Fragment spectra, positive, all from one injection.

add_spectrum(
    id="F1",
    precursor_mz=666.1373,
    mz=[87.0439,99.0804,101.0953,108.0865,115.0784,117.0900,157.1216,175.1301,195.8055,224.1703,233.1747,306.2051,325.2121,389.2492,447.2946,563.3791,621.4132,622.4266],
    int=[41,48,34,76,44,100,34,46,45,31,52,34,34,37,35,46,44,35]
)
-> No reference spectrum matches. Formula: undetermined. By mass alone: 99.0804 C6H11O+, 87.0439 C4H7O2+. Eluted at 573 s.

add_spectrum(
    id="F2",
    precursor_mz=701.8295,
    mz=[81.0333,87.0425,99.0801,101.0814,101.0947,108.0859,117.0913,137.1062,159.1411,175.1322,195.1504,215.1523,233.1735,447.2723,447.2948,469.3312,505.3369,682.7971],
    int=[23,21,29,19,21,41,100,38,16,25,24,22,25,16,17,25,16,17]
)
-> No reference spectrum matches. Formula: undetermined. By mass alone: 117.0913 C6H13O2+, 101.0814 C3H9N4+, 99.0801 C6H11O+, 81.0333 C5H5O+. Eluted at 574 s.

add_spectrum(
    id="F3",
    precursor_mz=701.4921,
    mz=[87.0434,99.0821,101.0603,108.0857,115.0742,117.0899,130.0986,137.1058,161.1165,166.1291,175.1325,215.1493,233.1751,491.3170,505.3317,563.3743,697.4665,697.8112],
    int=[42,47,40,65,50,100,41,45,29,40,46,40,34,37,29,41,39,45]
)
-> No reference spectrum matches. Formula: undetermined. By mass alone: 101.0603 C5H9O2+, 87.0434 C4H7O2+. Eluted at 574 s.
